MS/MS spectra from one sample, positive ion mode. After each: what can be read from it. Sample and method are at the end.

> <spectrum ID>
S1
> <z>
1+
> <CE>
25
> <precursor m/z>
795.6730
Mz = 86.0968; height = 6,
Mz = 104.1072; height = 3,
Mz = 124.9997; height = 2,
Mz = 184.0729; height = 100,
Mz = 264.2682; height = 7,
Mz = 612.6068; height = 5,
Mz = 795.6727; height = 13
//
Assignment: Tentatively the lipid SM 42:2;O2 (C47H93N2O6P, [M+H-H2O]+). This ion alone may not settle the call. Estimated probability 0.56. It comes off at 766 s.
Peaks:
- 795.6727 = C47H92N2O5P+ precursor
- 612.6068 = C42H78NO+
- 264.2682 = C18H34N+
- 184.0729 = C5H15NO4P+
- 86.0968 = C5H12N+

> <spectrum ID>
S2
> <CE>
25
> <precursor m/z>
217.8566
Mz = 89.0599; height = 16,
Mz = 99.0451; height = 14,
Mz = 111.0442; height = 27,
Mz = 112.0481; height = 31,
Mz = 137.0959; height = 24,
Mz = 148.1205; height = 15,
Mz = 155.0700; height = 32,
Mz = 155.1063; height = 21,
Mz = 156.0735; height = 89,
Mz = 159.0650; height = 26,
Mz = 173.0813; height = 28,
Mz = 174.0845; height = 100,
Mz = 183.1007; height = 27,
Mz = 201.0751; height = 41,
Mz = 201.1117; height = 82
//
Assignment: Unknown. It comes off at 764 s.

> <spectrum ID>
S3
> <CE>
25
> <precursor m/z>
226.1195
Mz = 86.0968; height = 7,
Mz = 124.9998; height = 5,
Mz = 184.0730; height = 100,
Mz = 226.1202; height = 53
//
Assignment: Neutral losses: C3H6 to 184.0730. Fragments with one fitting formula: 86.0968 C5H12N+. Formula candidates: C8H21NO4P+, score 0.32. It comes off at 763 s.

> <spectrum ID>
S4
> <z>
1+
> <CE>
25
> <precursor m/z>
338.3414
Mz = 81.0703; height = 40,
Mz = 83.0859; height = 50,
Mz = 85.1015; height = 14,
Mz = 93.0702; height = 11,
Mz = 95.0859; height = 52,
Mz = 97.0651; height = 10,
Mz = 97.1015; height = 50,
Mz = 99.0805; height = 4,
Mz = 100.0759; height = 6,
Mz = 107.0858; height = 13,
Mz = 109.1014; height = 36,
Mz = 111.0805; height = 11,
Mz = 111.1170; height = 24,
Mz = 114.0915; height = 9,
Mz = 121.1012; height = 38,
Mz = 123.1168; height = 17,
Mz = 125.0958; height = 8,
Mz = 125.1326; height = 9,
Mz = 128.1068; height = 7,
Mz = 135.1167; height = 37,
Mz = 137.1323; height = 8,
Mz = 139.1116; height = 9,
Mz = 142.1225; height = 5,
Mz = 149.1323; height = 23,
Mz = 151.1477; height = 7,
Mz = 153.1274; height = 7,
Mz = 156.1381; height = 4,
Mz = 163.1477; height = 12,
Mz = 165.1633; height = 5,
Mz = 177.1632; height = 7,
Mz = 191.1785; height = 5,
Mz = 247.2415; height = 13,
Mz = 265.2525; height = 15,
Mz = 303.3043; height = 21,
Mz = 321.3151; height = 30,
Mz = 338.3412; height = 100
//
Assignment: Ion C22H44NO+, likely [M+H]+ of C22H43NO; structure open. Estimated probability 0.97. It comes off at 771 s.
Peaks:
- 338.3412 = C22H44NO+ precursor
- 321.3151 = C22H41O+ (NH3 lost)
- 303.3043 = C22H39+ (H2O + NH3 lost)
- 265.2525 = C18H33O+ (C4H11N lost)
- 177.1632 = C13H21+
- 165.1633 = C12H21+
- 163.1477 = C12H19+
- 156.1381 = C9H18NO+
- 153.1274 = C10H17O+
- 151.1477 = C11H19+
- 149.1323 = C11H17+
- 142.1225 = C8H16NO+
- 139.1116 = C9H15O+
- 137.1323 = C10H17+
- 135.1167 = C10H15+
- 128.1068 = C7H14NO+
- 125.1326 = C9H17+
- 125.0958 = C8H13O+
- 123.1168 = C9H15+
- 121.1012 = C9H13+
- 114.0915 = C6H12NO+
- 111.1170 = C8H15+
- 111.0805 = C7H11O+
- 109.1014 = C8H13+
- 107.0858 = C8H11+
- 100.0759 = C5H10NO+
- 99.0805 = C6H11O+
- 97.1015 = C7H13+
- 97.0651 = C6H9O+
- 95.0859 = C7H11+
- 93.0702 = C7H9+
- 85.1015 = C6H13+
- 83.0859 = C6H11+
- 81.0703 = C6H9+

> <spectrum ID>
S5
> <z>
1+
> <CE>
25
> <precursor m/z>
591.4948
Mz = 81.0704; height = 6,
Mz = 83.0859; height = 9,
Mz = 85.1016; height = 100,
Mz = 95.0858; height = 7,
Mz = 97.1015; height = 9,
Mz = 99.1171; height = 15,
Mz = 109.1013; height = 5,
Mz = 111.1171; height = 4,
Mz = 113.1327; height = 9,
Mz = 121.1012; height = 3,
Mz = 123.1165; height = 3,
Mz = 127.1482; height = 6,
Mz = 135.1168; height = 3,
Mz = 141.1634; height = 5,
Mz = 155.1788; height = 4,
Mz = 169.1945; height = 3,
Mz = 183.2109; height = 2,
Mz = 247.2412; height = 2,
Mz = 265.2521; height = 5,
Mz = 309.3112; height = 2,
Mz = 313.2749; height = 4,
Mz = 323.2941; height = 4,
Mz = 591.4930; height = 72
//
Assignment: Best ion formula, uncertain: C35H68NaO5+. It comes off at 766 s.
Peaks:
- 591.4930 = C35H68NaO5+ precursor
- 265.2521 = C18H33O+
- 155.1788 = C11H23+
- 141.1634 = C10H21+
- 127.1482 = C9H19+
- 113.1327 = C8H17+
- 109.1013 = C8H13+
- 99.1171 = C7H15+
- 97.1015 = C7H13+
- 95.0858 = C7H11+
- 85.1016 = C6H13+
- 83.0859 = C6H11+
- 81.0704 = C6H9+

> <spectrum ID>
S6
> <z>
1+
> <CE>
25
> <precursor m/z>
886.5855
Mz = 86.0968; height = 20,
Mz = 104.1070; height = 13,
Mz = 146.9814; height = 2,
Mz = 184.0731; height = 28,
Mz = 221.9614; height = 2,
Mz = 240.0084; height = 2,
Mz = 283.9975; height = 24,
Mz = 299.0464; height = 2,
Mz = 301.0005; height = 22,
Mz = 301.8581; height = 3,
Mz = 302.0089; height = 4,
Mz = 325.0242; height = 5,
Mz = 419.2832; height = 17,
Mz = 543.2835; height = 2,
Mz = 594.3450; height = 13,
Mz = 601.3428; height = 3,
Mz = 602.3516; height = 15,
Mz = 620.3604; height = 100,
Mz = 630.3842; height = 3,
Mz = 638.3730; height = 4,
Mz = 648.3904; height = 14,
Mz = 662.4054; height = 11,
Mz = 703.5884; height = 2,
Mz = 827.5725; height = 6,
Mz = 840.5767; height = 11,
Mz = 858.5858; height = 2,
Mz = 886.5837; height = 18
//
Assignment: Fragments with one fitting formula: 104.1070 C5H14NO+, 86.0968 C5H12N+. It comes off at 770 s.

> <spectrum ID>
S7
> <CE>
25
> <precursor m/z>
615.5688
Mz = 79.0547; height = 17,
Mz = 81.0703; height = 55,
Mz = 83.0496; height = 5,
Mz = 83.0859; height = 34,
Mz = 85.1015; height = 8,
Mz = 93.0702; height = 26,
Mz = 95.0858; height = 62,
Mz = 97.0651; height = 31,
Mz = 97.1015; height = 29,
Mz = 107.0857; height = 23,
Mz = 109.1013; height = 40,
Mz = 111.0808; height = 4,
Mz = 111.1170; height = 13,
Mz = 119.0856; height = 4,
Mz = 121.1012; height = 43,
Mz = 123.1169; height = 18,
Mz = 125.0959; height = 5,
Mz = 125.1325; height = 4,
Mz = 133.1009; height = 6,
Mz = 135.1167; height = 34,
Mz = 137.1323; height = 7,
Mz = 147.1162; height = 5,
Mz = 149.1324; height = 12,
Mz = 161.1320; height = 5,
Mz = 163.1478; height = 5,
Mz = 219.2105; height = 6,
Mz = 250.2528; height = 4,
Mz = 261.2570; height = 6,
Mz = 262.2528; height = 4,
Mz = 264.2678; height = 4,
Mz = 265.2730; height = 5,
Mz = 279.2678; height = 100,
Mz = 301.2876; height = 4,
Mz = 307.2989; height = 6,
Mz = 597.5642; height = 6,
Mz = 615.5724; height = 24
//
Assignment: Best ion formula, uncertain: C41H75O3+. Estimated probability 0.52. It comes off at 764 s.
Candidates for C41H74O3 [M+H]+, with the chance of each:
- CCCCCC=CCC=CCCCCCCCCC1(CCCCCCCCC=CCC=CCCCCC)OCC(CCO)O1: 0.41
- none of these: 0.59
Peaks:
- 615.5724 = C41H75O3+ precursor
- 307.2989 = C21H39O+
- 279.2678 = C19H35O+
- 261.2570 = C19H33+
- 219.2105 = C16H27+
- 163.1478 = C12H19+
- 161.1320 = C12H17+
- 149.1324 = C11H17+
- 147.1162 = C11H15+
- 137.1323 = C10H17+
- 135.1167 = C10H15+
- 133.1009 = C10H13+
- 125.0959 = C8H13O+
- 123.1169 = C9H15+
- 121.1012 = C9H13+
- 119.0856 = C9H11+
- 111.1170 = C8H15+
- 111.0808 = C7H11O+
- 109.1013 = C8H13+
- 107.0857 = C8H11+
- 97.1015 = C7H13+
- 97.0651 = C6H9O+
- 95.0858 = C7H11+
- 93.0702 = C7H9+
- 85.1015 = C6H13+
- 83.0859 = C6H11+
- 83.0496 = C5H7O+
- 81.0703 = C6H9+
- 79.0547 = C6H7+

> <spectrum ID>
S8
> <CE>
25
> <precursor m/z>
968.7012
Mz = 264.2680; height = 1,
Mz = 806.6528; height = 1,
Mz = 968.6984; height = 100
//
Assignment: Lipid Hex2Cer 40:1;O2 (C52H99NO13, [M+Na]+); chains and positions are not fixed. This ion alone may not settle the call. Estimated probability 0.93. It comes off at 764 s.
Peaks:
- 968.6984 = C52H99NNaO13+ precursor
- 806.6528 = C48H88NO8+
- 264.2680 = C18H34N+

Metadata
Organism or sample type: Homo sapiens
Acquired on: ABI Sciex 6600 TripleTOF
Strain: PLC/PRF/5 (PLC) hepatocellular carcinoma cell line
Material: Cultured cells
Genotype: circLARP2 knockout
This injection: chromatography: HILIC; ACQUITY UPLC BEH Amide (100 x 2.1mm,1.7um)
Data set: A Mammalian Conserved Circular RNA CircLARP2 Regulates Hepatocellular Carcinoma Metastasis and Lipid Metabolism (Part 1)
